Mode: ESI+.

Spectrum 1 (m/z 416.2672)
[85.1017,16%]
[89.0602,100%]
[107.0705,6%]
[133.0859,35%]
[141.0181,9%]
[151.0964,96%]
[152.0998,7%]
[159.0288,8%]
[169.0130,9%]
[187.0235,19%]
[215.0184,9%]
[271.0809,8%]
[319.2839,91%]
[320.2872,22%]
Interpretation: [M+NH4]+ of C18H38O7S; a weak lead is 2-[2-(2-dodecoxyethoxy)ethoxy]ethyl hydrogen sulfate, CCCCCCCCCCCCOCCOCCOCCOS(=O)(=O)O or something close to it. Likely class: Organic sulfuric acids and derivatives. Estimated probability 0.70. It comes off at 323 s.
Fragment ions: 85.1017 C6H13+; 89.0602 C4H9O2+; 107.0705 C4H11O3+; 133.0859 C6H13O3+; 141.0181 C6H5O4+; 151.0964 C6H15O4+; 159.0288 C6H7O5+; 319.2839 C18H39O4+ loss of H3NO3S
Candidates for C18H38O7S [M+NH4]+, with the chance of each: 2-[2-(2-dodecoxyethoxy)ethoxy]ethyl hydrogen sulfate, CCCCCCCCCCCCOCCOCCOCCOS(=O)(=O)O (0.70); not listed (0.30)

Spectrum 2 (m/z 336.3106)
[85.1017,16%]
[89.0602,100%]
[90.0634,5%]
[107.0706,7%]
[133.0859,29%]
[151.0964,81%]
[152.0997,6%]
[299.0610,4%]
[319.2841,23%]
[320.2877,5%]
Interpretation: [M+NH4]+ of C18H38O4; probably Triethylene Glycol Monododecyl Ether, CCCCCCCCCCCCOCCOCCOCCO or a near isomer. Likely class: Organooxygen compounds. Estimated probability 0.72. It comes off at 324 s.
Fragment ions: 85.1017 C6H13+; 107.0706 C4H11O3+; 151.0964 C6H15O4+; 319.2841 C18H39O4+ loss of NH3
Candidates for C18H38O4 [M+NH4]+, with the chance of each: Triethylene Glycol Monododecyl Ether, CCCCCCCCCCCCOCCOCCOCCO (0.72); 2-[2-[2-(10-methylundecoxy)ethoxy]ethoxy]ethanol, CC(C)CCCCCCCCCOCCOCCOCCO (0.06); 2-[2-[2-(3-methylundecoxy)ethoxy]ethoxy]ethanol, CCCCCCCCC(C)CCOCCOCCOCCO (0.05); 2-[2-[2-(9-methylundecoxy)ethoxy]ethoxy]ethanol, CCC(C)CCCCCCCCOCCOCCOCCO (0.04); 2-[2-[2-(5-methylundecoxy)ethoxy]ethoxy]ethanol, CCCCCCC(C)CCCCOCCOCCOCCO (0.03); not listed (0.10)

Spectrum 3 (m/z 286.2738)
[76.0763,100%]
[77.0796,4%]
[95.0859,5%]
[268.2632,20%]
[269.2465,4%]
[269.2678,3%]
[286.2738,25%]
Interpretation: [M+H]+ of C17H35NO2; a weak lead is N-(2-hydroxypropyl)tetradecanamide, CCCCCCCCCCCCCC(=O)NCC(C)O or something close to it. Likely class: Fatty Acyls. Estimated probability 0.63. It comes off at 324 s.
Fragment ions: 76.0763 C3H10NO+; 95.0859 C7H11+; 268.2632 C17H34NO+ loss of H2O; 286.2738 C17H36NO2+ precursor
Candidates for C17H35NO2 [M+H]+, with the chance of each: N-(2-hydroxypropyl)tetradecanamide, CCCCCCCCCCCCCC(=O)NCC(C)O (0.63); not listed (0.37)

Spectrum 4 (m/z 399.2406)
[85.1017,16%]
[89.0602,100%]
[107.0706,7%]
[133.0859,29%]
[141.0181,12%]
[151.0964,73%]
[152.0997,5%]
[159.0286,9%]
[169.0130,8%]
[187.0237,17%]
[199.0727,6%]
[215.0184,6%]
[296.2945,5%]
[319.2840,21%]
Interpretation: [M+H]+ of C18H38O7S; a weak lead is 2-[2-(2-dodecoxyethoxy)ethoxy]ethyl hydrogen sulfate, CCCCCCCCCCCCOCCOCCOCCOS(=O)(=O)O or something close to it. Likely class: Organic sulfuric acids and derivatives. Estimated probability 0.61. It comes off at 324 s.
Fragment ions: 85.1017 C6H13+; 89.0602 C4H9O2+; 107.0706 C4H11O3+; 133.0859 C6H13O3+; 141.0181 C6H5O4+; 151.0964 C6H15O4+; 159.0286 C6H7O5+; 319.2840 C18H39O4+ loss of SO3
Candidates for C18H38O7S [M+H]+, with the chance of each: 2-[2-(2-dodecoxyethoxy)ethoxy]ethyl hydrogen sulfate, CCCCCCCCCCCCOCCOCCOCCOS(=O)(=O)O (0.61); not listed (0.39)

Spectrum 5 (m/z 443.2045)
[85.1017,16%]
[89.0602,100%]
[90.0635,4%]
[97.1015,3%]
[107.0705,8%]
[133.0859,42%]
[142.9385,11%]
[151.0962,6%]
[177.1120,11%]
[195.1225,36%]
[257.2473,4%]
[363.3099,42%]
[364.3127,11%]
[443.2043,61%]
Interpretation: Low-mass fragments fit 133.0859 C6H13O3+, 107.0705 C4H11O3+, 89.0602 C4H9O2+, 85.1017 C6H13+. No confident formula. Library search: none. It comes off at 325 s.

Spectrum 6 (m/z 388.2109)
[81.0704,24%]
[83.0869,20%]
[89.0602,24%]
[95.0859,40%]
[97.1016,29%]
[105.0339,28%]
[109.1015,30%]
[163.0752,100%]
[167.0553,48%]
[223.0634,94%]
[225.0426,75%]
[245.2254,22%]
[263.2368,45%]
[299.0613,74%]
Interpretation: Likely formula C22H26O5 ([M+NH4]+, ion C22H30NO5+). It comes off at 325 s.

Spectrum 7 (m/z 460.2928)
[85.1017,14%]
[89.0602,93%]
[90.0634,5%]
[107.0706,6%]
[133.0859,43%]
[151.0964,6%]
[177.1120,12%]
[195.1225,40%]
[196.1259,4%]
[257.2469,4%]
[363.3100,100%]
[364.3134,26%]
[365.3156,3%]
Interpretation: [M+NH4]+ of C20H42O8S; probably CCCCCCCCCCCCOCCOCCOCCOCCOS(=O)(=O)O or a near isomer. Likely class: Organic sulfuric acids and derivatives. Estimated probability 0.75. It comes off at 326 s.
Fragment ions: 85.1017 C6H13+; 89.0602 C4H9O2+; 107.0706 C4H11O3+; 133.0859 C6H13O3+; 151.0964 C6H15O4+; 177.1120 C8H17O4+; 195.1225 C8H19O5+; 257.2469 C16H33O2+; 363.3100 C20H43O5+ loss of H3NO3S
Candidates for C20H42O8S [M+NH4]+, with the chance of each: CCCCCCCCCCCCOCCOCCOCCOCCOS(=O)(=O)O (0.75); not listed (0.25)

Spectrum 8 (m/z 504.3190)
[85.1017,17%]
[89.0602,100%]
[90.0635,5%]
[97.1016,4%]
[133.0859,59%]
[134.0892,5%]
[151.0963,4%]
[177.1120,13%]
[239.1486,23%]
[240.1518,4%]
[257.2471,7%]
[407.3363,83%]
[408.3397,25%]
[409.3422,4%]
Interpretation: [M+NH4]+ of C22H46O9S; probably C12-alkyl-5-ethoxy-sulfate, CCCCCCCCCCCCOCCOCCOCCOCCOCCOS(=O)(=O)O or a near isomer. Likely class: Organic sulfuric acids and derivatives. Estimated probability 0.74. It comes off at 326 s.
Fragment ions: 85.1017 C6H13+; 89.0602 C4H9O2+; 133.0859 C6H13O3+; 151.0963 C6H15O4+; 177.1120 C8H17O4+; 239.1486 C10H23O6+; 257.2471 C16H33O2+; 407.3363 C22H47O6+ loss of H3NO3S
Candidates for C22H46O9S [M+NH4]+, with the chance of each: C12-alkyl-5-ethoxy-sulfate, CCCCCCCCCCCCOCCOCCOCCOCCOCCOS(=O)(=O)O (0.74); not listed (0.26)

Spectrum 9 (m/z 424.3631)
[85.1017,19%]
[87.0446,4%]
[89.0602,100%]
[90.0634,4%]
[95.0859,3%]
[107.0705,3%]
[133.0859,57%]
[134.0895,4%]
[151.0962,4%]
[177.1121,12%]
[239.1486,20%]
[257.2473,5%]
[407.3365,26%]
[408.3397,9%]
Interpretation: [M+NH4]+ of C22H46O6; probably Laureth-5, CCCCCCCCCCCCOCCOCCOCCOCCOCCO or a near isomer. Likely class: Organooxygen compounds. Estimated probability 0.81. It comes off at 327 s.
Fragment ions: 85.1017 C6H13+; 151.0962 C6H15O4+; 239.1486 C10H23O6+; 407.3365 C22H47O6+ loss of NH3
Candidates for C22H46O6 [M+NH4]+, with the chance of each: Laureth-5, CCCCCCCCCCCCOCCOCCOCCOCCOCCO (0.81); not listed (0.19)

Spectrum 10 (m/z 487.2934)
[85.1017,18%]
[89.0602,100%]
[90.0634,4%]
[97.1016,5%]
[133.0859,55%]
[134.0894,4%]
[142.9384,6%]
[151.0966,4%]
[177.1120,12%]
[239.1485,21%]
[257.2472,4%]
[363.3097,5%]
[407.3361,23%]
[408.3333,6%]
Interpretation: [M+H]+ of C22H46O9S; a weak lead is C12-alkyl-5-ethoxy-sulfate, CCCCCCCCCCCCOCCOCCOCCOCCOCCOS(=O)(=O)O or something close to it. Likely class: Organic sulfuric acids and derivatives. Estimated probability 0.62. It comes off at 327 s.
Fragment ions: 85.1017 C6H13+; 89.0602 C4H9O2+; 97.1016 C7H13+; 133.0859 C6H13O3+; 151.0966 C6H15O4+; 177.1120 C8H17O4+; 239.1485 C10H23O6+; 257.2472 C16H33O2+; 363.3097 C20H43O5+; 407.3361 C22H47O6+ loss of SO3
Candidates for C22H46O9S [M+H]+, with the chance of each: C12-alkyl-5-ethoxy-sulfate, CCCCCCCCCCCCOCCOCCOCCOCCOCCOS(=O)(=O)O (0.62); not listed (0.38)

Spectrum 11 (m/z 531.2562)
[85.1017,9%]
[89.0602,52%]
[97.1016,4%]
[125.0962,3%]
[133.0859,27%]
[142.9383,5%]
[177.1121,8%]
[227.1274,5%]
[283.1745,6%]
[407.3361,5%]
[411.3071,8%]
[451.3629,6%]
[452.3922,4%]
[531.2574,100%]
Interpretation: Low-mass fragments fit 133.0859 C6H13O3+, 97.1016 C7H13+, 89.0602 C4H9O2+, 85.1017 C6H13+. No confident formula. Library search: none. It comes off at 328 s.

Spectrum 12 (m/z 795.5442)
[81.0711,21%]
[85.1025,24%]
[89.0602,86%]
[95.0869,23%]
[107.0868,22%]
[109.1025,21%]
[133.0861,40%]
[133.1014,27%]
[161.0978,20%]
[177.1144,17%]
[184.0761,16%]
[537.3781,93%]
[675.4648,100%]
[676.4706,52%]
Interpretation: Tentative composition C39H80NaO14+. Another ion of the same compound would help confirm this. It comes off at 328 s.

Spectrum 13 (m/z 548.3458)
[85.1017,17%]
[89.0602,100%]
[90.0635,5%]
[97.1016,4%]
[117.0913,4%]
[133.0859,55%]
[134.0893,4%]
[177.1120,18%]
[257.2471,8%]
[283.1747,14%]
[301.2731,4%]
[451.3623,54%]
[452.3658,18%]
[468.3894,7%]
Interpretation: [M+NH4]+ of C24H50O10S; a weak lead is CCCCCCCCCCCCOCCOCCOCCOCCOCCOCCOS(=O)(=O)O or something close to it. Likely class: Organic sulfuric acids and derivatives. Estimated probability 0.70. It comes off at 328 s.
Fragment ions: 85.1017 C6H13+; 89.0602 C4H9O2+; 97.1016 C7H13+; 133.0859 C6H13O3+; 177.1120 C8H17O4+; 257.2471 C16H33O2+; 283.1747 C12H27O7+; 451.3623 C24H51O7+ loss of H3NO3S
Candidates for C24H50O10S [M+NH4]+, with the chance of each: CCCCCCCCCCCCOCCOCCOCCOCCOCCOCCOS(=O)(=O)O (0.70); not listed (0.30)

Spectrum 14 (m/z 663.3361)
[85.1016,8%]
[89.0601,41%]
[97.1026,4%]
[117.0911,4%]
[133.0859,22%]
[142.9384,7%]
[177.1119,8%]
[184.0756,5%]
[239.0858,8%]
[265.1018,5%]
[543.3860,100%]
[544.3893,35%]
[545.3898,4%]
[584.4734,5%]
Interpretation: Low-mass fragments fit 133.0859 C6H13O3+, 89.0601 C4H9O2+, 85.1016 C6H13+. No confident formula. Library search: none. It comes off at 329 s.

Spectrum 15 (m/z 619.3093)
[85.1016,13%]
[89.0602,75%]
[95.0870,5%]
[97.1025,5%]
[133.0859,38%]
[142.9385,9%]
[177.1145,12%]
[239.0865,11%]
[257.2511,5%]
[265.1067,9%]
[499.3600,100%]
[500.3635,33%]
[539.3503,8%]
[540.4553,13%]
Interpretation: Low-mass fragments fit 133.0859 C6H13O3+, 89.0602 C4H9O2+, 85.1016 C6H13+. No confident formula. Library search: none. It comes off at 330 s.

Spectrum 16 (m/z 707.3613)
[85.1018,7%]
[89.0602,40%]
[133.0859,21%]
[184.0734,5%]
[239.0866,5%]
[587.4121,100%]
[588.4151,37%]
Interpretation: Low-mass fragments fit 133.0859 C6H13O3+, 89.0602 C4H9O2+, 85.1018 C6H13+. No confident formula. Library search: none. It comes off at 330 s.

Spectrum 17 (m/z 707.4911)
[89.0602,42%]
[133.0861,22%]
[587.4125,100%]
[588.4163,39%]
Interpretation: Likely formula C35H72O12 ([M+Na]+, ion C35H72NaO12+). Another ion of the same compound would help confirm this. Estimated probability 0.74. It comes off at 331 s.
Fragment ions: 89.0602 C4H9O2+; 133.0861 C6H13O3+; 587.4125 C30H60NaO9+

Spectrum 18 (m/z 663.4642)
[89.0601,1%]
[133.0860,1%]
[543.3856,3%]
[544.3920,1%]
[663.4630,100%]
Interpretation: [M+Na]+ of C33H68O11; a weak lead is C13-Alcohol-10-ethoxylate, CCCCCCCCCCCCCOCCOCCOCCOCCOCCOCCOCCOCCOCCOCCO or something close to it. Another ion of the same compound would help confirm this. Estimated probability 0.51. It comes off at 331 s.
Fragment ions: 89.0601 C4H9O2+; 133.0860 C6H13O3+; 543.3856 C28H56NaO8+; 663.4630 C33H68NaO11+ precursor

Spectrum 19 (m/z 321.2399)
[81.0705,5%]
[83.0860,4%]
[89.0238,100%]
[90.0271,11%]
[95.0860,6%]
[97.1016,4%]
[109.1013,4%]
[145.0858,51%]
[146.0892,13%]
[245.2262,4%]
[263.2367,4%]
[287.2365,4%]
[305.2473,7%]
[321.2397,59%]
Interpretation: Tentative composition C18H34NaO3+. This scan alone may not settle the call. Estimated probability 0.87. It comes off at 332 s.
Fragment ions: 81.0705 C6H9+; 89.0238 C3H5O3+; 95.0860 C7H11+; 109.1013 C8H13+; 145.0858 C7H13O3+; 321.2397 C18H34NaO3+ precursor

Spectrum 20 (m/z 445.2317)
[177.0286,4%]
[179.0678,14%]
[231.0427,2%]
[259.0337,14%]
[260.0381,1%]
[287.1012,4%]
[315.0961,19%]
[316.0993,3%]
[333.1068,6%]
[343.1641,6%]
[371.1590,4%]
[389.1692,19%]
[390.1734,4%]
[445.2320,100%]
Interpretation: Tentatively dibutyl 2-dibutoxyphosphorylbutanedioate, CCCCOC(=O)CC(C(=O)OCCCC)P(=O)(OCCCC)OCCCC (C20H39O7P, [M+Na]+). Estimated probability 0.54. It comes off at 333 s.
Fragment ions: 177.0286 C4H11NaO4P+; 179.0678 C8H12NaO3+; 259.0337 C8H13NaO6P+; 287.1012 C11H21NaO5P+; 315.0961 C12H21NaO6P+; 333.1068 C12H23NaO7P+; 343.1641 C15H29NaO5P+; 371.1590 C16H29NaO6P+ loss of C4H10O; 389.1692 C16H31NaO7P+ loss of C4H8; 445.2320 C20H39NaO7P+ precursor
Candidates for C20H39O7P [M+Na]+, with the chance of each: dibutyl 2-dibutoxyphosphorylbutanedioate, CCCCOC(=O)CC(C(=O)OCCCC)P(=O)(OCCCC)OCCCC (0.54); CC(C)COC(=O)CC(C(=O)OCC(C)C)P(=O)(OCC(C)C)OCC(C)C (in silico) (0.06); not listed (0.40)

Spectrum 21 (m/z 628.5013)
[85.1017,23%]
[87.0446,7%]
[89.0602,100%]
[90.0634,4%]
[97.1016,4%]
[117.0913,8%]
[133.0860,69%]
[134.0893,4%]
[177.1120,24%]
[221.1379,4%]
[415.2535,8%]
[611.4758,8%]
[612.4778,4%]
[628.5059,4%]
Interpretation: [M+NH4]+ of C32H66O10; a weak lead is CCCCCCCCCCCCCCOCCOCCOCCOCCOCCOCCOCCOCCOCCO or something close to it. Likely class: Organooxygen compounds. Estimated probability 0.61. It comes off at 340 s.
Fragment ions: 85.1017 C6H13+; 87.0446 C4H7O2+; 89.0602 C4H9O2+; 97.1016 C7H13+; 117.0913 C6H13O2+; 133.0860 C6H13O3+; 177.1120 C8H17O4+; 221.1379 C10H21O5+; 415.2535 C18H39O10+; 611.4758 C32H67O10+ loss of NH3; 628.5059 C32H70NO10+ precursor
Candidates for C32H66O10 [M+NH4]+, with the chance of each: CCCCCCCCCCCCCCOCCOCCOCCOCCOCCOCCOCCOCCOCCO (0.61); not listed (0.39)

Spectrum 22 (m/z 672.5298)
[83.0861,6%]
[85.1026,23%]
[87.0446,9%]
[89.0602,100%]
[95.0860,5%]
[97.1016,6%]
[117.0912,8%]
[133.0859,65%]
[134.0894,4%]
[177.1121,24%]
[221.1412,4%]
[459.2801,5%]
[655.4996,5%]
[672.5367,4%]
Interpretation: Low-mass fragments fit 133.0859 C6H13O3+, 117.0912 C6H13O2+, 97.1016 C7H13+, 95.0860 C7H11+, 89.0602 C4H9O2+, 87.0446 C4H7O2+, 83.0861 C6H11+. No confident formula. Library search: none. It comes off at 341 s.

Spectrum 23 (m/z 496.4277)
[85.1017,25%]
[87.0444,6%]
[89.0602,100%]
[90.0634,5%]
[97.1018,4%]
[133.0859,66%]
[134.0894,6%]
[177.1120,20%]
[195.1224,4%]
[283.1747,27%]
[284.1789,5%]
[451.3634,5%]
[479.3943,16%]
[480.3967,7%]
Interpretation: Low-mass fragments fit 133.0859 C6H13O3+, 89.0602 C4H9O2+, 87.0444 C4H7O2+, 85.1017 C6H13+. No confident formula. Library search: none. It comes off at 341 s.

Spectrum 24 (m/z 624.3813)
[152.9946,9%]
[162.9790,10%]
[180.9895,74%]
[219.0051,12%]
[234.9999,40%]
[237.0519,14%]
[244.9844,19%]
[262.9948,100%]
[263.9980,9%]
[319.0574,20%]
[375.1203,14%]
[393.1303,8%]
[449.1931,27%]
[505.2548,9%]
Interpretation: No confident formula. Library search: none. It comes off at 343 s.

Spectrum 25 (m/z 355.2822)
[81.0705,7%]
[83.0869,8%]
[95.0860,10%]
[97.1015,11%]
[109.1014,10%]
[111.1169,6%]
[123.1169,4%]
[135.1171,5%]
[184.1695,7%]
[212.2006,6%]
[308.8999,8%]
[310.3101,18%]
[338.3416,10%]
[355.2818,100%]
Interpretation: Tentative composition C19H40NaO4+. This scan alone may not settle the call. It comes off at 343 s.

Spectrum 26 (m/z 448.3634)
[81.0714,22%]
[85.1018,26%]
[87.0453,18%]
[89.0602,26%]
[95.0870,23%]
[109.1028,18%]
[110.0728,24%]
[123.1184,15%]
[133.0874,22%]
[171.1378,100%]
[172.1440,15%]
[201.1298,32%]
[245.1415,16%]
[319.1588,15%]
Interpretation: Tentative composition C24H50NO6+. It comes off at 344 s.

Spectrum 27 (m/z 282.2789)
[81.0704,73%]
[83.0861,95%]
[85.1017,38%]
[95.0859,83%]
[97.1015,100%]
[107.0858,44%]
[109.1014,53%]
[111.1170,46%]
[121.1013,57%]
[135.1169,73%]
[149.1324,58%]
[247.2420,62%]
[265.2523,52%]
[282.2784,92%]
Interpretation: A weak lead: FA 18:1 amide, C18H35NO, [M+H]+. Estimated probability 0.63. It comes off at 345 s.
Fragment ions: 81.0704 C6H9+; 83.0861 C6H11+; 85.1017 C6H13+; 95.0859 C7H11+; 97.1015 C7H13+; 107.0858 C8H11+; 109.1014 C8H13+; 111.1170 C8H15+; 121.1013 C9H13+; 135.1169 C10H15+; 149.1324 C11H17+; 247.2420 C18H31+ loss of H2O + NH3; 265.2523 C18H33O+ loss of NH3; 282.2784 C18H36NO+ precursor

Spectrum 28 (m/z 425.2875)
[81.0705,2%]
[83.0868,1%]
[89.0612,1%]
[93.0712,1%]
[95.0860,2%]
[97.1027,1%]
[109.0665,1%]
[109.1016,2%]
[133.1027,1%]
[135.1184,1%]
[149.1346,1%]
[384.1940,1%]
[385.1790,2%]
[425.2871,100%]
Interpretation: The ion is C22H42NaO6+. Another ion of the same compound would help confirm this. It comes off at 345 s.

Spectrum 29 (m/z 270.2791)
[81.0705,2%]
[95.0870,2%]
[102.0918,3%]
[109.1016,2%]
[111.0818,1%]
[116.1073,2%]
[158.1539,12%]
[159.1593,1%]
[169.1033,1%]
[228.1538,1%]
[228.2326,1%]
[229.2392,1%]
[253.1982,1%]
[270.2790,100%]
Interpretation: Likely formula C17H35NO ([M+H]+, ion C17H36NO+). Estimated probability 0.88. It comes off at 345 s.
Fragment ions: 81.0705 C6H9+; 102.0918 C5H12NO+; 109.1016 C8H13+; 116.1073 C6H14NO+; 158.1539 C9H20NO+; 228.2326 C14H30NO+ loss of C3H6; 270.2790 C17H36NO+ precursor
Candidates for C17H35NO [M+H]+, with the chance of each: N-octylnonanamide, CCCCCCCCNC(=O)CCCCCCCC (0.27); 7-methyl-N-octyloctanamide, CCCCCCCCNC(=O)CCCCCC(C)C (0.04); not listed (0.69)

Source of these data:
Source given for the study: drinking fountain
Acquired on: Q Exactive
Preparation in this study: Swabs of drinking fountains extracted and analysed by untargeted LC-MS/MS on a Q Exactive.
Material: drinking fountain swab
Setting: public drinking fountain
Project: Wide MS Course Human Habitat Group 5
MassIVE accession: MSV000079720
